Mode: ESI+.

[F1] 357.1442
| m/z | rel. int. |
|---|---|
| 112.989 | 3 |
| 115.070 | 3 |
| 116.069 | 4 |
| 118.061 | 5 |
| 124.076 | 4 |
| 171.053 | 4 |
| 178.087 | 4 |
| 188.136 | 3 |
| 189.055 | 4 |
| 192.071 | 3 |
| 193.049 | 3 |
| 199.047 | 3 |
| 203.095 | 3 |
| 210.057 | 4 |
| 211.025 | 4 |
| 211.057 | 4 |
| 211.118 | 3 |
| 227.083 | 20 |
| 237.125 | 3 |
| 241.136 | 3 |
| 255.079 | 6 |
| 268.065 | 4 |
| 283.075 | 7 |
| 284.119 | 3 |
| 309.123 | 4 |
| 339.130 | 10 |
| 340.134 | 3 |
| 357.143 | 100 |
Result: By mass alone: 124.076 C7H10NO+, 116.069 C5H10NO2+. Eluted at 3.8 min.

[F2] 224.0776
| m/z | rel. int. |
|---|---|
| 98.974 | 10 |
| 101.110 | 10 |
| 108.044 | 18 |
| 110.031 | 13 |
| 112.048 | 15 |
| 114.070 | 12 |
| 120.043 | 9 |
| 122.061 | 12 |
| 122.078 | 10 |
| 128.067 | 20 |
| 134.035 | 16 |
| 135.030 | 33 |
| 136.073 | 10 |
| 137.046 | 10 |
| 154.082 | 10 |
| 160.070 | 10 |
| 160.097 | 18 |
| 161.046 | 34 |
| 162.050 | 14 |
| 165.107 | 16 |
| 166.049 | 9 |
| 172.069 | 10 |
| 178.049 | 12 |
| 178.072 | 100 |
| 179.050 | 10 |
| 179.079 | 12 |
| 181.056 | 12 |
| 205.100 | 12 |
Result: Mass differences fit CH2O2 to 178.072. Tentative composition C8H10N5O3+. Eluted at 0.4 min.
Structure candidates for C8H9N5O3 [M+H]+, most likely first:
2-[(6-oxo-1,7-dihydropurin-2-yl)amino]propanoic acid, CC(Nc1nc2nc[nH]c2c(=O)[nH]1)C(=O)O, p=0.39
something else, p=0.61

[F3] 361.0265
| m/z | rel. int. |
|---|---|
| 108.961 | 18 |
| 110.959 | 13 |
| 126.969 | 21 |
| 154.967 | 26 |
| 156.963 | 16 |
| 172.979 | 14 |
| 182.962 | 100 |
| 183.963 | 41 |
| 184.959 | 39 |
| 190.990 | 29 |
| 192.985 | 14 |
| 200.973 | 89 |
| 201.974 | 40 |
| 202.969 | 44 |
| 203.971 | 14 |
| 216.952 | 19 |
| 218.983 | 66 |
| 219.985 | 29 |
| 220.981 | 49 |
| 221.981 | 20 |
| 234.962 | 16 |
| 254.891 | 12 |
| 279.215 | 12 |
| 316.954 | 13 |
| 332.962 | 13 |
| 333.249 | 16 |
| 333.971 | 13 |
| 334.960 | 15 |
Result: Likely inorganic or metal-containing ion. Eluted at 0.2 min.

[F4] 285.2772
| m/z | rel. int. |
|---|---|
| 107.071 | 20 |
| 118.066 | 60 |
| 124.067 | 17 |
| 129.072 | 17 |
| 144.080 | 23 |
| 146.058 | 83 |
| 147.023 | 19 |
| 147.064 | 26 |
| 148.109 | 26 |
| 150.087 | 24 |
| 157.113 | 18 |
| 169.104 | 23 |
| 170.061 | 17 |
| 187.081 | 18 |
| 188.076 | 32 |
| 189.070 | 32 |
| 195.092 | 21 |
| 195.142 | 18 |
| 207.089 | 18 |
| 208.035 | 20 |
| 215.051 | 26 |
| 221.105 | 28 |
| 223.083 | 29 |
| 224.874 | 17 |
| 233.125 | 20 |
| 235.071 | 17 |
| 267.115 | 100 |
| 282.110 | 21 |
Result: No confident match or formula. Eluted at 2.7 min.

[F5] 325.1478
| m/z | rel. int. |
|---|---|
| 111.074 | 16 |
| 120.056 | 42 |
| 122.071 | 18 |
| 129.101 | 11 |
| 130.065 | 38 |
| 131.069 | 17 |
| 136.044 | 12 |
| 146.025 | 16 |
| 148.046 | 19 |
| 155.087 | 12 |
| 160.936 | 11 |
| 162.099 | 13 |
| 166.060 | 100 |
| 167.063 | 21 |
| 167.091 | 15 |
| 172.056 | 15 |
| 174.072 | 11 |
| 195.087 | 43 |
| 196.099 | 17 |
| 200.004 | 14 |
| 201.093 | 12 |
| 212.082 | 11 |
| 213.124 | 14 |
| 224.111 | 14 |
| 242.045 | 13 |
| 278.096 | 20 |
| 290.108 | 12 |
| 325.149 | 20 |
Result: Mass differences fit C8H13NO5 to 122.071. By mass alone: 130.065 C9H8N+. Eluted at 0.9 min.

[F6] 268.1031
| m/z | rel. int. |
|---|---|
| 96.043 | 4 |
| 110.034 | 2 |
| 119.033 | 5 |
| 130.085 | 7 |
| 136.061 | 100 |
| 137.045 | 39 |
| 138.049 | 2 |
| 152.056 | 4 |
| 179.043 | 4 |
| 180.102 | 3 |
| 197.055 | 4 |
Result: Mass differences fit C5H8O4 to 136.061. Assigned ions: 137.045 C5H5N4O+, 136.061 C5H6N5+, 130.085 C6H12NO2+, 119.033 C4H7O4+, 96.043 C5H6NO+. Likely Adenosine, Nc1ncnc2c1ncn2C1OC(CO)C(O)C1O (C10H13N5O4, [M+H]+). Likely class: Purine nucleosides. Eluted at 0.4 min.
Structure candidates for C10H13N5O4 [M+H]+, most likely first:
Adenosine, Nc1ncnc2c1ncn2C1OC(CO)C(O)C1O, p=0.76
something else, p=0.24

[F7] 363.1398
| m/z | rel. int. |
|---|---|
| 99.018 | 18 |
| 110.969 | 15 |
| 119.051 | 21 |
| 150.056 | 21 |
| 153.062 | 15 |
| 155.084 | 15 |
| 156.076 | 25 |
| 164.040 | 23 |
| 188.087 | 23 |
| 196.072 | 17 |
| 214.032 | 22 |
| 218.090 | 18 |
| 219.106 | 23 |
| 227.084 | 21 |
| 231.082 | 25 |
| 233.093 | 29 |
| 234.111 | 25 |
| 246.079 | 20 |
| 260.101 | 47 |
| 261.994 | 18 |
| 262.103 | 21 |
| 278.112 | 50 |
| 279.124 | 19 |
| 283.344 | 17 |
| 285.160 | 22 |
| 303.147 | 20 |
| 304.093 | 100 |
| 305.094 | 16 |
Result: By mass alone: 155.084 C12H11+, 99.018 C3H3N2O2+. Eluted at 0.7 min.

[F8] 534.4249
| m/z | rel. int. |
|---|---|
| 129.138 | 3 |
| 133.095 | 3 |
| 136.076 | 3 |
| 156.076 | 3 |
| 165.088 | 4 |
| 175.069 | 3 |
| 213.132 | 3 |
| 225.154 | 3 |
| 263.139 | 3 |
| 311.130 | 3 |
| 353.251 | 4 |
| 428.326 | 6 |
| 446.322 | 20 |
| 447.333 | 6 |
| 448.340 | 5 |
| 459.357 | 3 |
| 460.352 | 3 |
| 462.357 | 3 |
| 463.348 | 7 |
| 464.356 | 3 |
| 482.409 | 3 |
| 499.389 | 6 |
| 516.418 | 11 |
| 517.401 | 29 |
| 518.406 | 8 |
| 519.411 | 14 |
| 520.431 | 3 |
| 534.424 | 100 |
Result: Mass differences fit H2O + NH3 to 499.389. Main product ions: 517.401 C31H53N2O4+, 516.418 C31H54N3O3+, 463.348 C27H47N2O4+, 446.322 C27H44NO4+. Likely formula C31H55N3O4 ([M+H]+, ion C31H56N3O4+). Likely class: Steroids and steroid derivatives. Eluted at 4.6 min.
Structure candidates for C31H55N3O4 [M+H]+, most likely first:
CC(CCC(=O)NCCCNCCCCN)C1CCC2C3C(=O)C(O)C4CC(O)CCC4(C)C3CCC12C (in silico), p=0.11
CC(CCC(=O)NCCCNCCCCN)C1CCC2C3C(O)CC4CC(O)CCC4(C)C3CC(=O)C12C (in silico), p=0.08
something else, p=0.81

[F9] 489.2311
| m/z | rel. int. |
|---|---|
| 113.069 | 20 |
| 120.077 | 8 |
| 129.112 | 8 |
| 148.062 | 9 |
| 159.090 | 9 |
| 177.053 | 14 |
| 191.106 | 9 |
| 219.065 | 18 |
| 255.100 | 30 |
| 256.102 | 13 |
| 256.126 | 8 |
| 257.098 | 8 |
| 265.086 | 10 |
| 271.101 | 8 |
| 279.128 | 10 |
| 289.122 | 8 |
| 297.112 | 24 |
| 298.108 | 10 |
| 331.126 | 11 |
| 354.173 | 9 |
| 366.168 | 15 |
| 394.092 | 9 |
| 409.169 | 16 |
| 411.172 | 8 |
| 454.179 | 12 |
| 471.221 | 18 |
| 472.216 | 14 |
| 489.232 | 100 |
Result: Mass differences fit H2O to 471.221. By mass alone: 129.112 C5H13N4+. Eluted at 3.6 min.

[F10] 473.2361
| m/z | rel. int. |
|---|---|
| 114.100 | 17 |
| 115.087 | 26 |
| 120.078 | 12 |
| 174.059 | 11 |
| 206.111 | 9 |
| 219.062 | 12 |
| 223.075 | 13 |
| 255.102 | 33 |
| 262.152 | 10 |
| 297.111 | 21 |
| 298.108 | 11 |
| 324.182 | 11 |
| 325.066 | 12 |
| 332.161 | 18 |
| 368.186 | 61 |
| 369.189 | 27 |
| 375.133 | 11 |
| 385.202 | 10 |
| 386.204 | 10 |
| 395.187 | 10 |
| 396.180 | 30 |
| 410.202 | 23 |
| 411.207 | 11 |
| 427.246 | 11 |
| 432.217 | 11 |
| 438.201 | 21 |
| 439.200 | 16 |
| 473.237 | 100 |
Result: Mass differences fit H2O + NH3 to 438.201, C6H6 to 395.187. By mass alone: 115.087 C5H11N2O+. Eluted at 3.8 min.

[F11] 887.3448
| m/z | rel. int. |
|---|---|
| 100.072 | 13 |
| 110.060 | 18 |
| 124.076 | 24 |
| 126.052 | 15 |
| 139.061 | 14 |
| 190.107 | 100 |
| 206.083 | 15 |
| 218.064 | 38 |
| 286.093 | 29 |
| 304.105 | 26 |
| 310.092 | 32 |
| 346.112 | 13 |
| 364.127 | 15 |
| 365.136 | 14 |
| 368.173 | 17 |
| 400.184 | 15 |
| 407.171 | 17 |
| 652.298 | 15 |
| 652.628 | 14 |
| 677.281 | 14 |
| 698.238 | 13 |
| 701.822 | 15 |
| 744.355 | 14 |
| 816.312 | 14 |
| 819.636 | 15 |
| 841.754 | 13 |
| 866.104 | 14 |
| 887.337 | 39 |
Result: By mass alone: 124.076 C7H10NO+. Eluted at 3.7 min.

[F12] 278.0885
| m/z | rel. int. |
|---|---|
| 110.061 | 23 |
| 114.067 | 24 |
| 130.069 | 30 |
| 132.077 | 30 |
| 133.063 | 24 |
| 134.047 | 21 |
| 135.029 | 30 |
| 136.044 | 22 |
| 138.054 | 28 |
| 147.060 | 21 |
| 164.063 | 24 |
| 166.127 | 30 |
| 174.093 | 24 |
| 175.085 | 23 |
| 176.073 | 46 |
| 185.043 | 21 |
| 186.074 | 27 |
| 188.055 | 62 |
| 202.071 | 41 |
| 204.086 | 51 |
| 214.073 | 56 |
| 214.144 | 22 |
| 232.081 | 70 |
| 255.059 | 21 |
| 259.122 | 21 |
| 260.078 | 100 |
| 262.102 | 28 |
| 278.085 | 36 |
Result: Mass differences fit H2O to 260.078, CH2O2 to 232.081, CH2O2 + H2O to 214.073. Eluted at 0.5 min.

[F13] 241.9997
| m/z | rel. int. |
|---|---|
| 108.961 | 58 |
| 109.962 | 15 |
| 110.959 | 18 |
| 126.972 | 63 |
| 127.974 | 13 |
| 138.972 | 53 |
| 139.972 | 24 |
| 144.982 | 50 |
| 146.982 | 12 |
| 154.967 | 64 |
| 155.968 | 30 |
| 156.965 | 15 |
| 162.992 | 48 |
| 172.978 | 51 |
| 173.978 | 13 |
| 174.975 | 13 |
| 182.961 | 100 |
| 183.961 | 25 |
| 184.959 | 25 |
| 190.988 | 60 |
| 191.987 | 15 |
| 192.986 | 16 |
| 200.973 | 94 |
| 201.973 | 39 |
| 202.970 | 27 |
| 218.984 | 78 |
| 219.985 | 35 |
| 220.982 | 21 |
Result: Likely inorganic or metal-containing ion. Eluted at 0.2 min.

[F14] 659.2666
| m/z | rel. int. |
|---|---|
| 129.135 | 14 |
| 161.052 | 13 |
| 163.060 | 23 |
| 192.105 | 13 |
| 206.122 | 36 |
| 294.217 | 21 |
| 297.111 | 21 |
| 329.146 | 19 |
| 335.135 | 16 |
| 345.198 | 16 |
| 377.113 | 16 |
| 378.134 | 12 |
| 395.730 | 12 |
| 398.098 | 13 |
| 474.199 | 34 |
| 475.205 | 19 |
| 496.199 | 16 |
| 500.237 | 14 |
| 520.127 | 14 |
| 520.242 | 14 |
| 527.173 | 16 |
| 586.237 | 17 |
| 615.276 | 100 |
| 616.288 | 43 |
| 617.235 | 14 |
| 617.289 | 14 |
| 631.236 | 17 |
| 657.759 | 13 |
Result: Mass differences fit C2H4 to 631.236, CO2 to 615.276. Likely formula C33H40N4O9 ([M+Na]+, ion C33H40N4NaO9+). This ion alone may not settle the call. Eluted at 4.2 min.

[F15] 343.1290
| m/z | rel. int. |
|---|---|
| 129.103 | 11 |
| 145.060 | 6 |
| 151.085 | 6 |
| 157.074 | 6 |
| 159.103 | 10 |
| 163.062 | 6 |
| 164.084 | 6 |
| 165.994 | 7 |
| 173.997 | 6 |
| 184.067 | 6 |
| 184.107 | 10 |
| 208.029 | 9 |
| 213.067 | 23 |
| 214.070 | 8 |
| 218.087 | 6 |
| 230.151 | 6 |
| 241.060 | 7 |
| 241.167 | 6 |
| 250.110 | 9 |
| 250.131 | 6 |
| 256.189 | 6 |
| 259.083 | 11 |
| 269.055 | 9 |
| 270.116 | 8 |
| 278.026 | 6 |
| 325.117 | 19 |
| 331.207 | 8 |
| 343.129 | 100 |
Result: Mass differences fit H2O to 325.117. By mass alone: 129.103 C6H13N2O+. Eluted at 3.0 min.

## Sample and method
Sample origin: Mus musculus
Instrument: maXis
Preparation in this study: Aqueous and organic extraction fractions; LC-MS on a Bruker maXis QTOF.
This injection: extract: aqueous; material: stool
Study: Mouse dataset
Tags: Mouse
Repository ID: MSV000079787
